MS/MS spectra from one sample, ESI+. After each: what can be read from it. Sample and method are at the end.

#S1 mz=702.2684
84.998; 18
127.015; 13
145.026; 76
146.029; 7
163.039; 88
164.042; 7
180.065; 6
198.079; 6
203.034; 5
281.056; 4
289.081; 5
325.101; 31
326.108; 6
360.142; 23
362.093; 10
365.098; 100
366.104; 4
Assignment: No confident formula. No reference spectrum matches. tR 0.3 min.

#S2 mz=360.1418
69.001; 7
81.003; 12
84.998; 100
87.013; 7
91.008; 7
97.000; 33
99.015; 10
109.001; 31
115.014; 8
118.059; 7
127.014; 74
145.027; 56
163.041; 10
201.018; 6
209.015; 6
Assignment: Tentative formulas, best first: C15H26N3O3S2+ (score 0.10, explains 56%). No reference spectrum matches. tR 0.3 min.

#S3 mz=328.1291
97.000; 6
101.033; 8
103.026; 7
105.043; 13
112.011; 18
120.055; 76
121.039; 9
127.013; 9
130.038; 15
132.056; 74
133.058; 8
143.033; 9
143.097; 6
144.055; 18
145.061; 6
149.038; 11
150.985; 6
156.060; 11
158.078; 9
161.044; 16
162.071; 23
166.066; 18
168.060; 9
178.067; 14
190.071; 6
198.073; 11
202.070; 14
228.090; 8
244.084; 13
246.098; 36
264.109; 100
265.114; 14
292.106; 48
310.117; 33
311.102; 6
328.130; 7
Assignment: Precursor loses H2O to 310.117. No confident formula. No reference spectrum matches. tR 0.6 min.

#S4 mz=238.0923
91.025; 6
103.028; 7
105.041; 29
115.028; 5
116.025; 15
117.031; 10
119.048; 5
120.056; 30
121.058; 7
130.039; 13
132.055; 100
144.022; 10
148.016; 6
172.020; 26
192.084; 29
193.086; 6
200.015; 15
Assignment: Fragments with one fitting formula: 132.055 C7H6N3+, 120.056 C6H6N3+. No confident formula. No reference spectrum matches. tR 1.1 min.

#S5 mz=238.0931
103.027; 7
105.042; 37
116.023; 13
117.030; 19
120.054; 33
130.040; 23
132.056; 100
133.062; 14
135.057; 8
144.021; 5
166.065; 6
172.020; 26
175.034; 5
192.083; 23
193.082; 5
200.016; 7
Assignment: Fragments with one fitting formula: 130.040 C7H4N3+. No confident formula. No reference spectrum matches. tR 1.1 min.

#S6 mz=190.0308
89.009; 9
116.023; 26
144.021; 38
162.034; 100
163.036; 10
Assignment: Probably not a sample metabolite as such: calcium adduct ion, CaC6H13NOCl+. tR 1.4 min.

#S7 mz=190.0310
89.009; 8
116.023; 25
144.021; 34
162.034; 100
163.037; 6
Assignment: Probably not a sample metabolite as such: calcium adduct ion, CaC6H13NOCl+. tR 1.4 min.

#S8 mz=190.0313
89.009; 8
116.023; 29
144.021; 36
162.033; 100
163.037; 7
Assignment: Probably not a sample metabolite as such: calcium adduct ion, CaC6H13NOCl+. tR 1.4 min.

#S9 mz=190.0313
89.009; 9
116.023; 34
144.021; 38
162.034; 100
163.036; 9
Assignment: Probably not a sample metabolite as such: calcium adduct ion, CaC6H13NOCl+. tR 1.5 min.

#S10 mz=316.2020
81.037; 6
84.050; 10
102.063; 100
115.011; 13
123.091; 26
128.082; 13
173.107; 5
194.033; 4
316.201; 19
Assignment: Fragments with one fitting formula: 128.082 C5H10N3O+, 123.091 C7H11N2+. No confident formula. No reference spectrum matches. tR 2.4 min.

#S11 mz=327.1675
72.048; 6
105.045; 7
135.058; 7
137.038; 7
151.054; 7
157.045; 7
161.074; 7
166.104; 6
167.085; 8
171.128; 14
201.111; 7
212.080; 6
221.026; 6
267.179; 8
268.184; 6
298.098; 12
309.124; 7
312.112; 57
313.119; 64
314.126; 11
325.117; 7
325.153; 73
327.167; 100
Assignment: Ion formula probably C17H24N2NaO3+. This scan alone may not settle the call. tR 2.7 min.

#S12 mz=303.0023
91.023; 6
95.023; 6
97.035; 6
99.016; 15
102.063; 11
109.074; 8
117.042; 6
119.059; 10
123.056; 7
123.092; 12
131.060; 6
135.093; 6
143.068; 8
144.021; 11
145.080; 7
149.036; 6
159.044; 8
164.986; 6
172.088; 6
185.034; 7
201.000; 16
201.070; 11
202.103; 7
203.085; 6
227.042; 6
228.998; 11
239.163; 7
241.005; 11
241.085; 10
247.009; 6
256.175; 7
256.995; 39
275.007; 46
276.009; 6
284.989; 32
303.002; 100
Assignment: Probably not a sample metabolite as such: iron adduct ion, FeC13H13NO2S+. This scan alone may not settle the call. tR 3.0 min.

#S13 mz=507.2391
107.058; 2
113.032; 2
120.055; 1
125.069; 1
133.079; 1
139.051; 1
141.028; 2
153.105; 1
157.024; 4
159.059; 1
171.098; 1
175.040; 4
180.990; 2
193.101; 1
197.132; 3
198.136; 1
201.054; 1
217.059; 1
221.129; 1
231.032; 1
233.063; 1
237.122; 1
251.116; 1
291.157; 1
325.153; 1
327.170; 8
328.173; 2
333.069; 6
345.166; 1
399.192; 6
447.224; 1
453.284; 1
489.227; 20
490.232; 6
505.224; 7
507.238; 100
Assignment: Precursor loses H2O to 489.227. No confident formula. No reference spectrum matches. tR 3.1 min.

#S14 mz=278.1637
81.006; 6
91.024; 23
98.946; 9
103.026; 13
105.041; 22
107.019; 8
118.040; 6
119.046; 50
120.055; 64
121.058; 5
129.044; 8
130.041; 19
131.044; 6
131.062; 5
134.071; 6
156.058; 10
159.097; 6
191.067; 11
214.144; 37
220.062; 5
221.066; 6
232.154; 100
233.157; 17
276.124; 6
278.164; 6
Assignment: Fragments with one fitting formula: 134.071 C7H8N3+, 129.044 C8H5N2+, 118.040 C6H4N3+. No confident formula. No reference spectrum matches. tR 3.4 min.

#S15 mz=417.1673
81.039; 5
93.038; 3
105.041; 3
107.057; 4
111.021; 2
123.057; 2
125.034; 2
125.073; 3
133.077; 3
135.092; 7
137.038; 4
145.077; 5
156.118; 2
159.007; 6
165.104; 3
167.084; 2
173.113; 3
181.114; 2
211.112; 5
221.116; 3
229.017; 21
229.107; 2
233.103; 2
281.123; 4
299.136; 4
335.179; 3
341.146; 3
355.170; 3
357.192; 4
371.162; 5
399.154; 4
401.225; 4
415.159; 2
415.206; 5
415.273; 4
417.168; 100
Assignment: Precursor loses CH2O2 to 371.162. Fragments with one fitting formula: 135.092 C8H11N2+. No confident formula. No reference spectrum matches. tR 3.5 min.

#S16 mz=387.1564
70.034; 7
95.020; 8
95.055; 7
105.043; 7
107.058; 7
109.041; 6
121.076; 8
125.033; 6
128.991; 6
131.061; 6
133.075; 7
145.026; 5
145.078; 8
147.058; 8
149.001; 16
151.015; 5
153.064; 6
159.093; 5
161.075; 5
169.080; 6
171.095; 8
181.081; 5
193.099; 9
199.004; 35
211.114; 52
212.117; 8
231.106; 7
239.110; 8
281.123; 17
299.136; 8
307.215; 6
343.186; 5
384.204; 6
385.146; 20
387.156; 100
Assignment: Fragments with one fitting formula: 131.061 C8H7N2+, 121.076 C7H9N2+. No confident formula. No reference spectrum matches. tR 3.6 min.

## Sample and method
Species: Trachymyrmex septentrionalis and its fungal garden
MS platform: impact HD
Material: fungus garden
Extract: dichloromethane:methanol 2:1
Latitude and longitude as deposited: 34.59 N, 78.45 W
Data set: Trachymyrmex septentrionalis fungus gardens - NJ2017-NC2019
Tags: Trachymyrmex septentrionalis, Fungus garden, Fungus-growing ants
Repository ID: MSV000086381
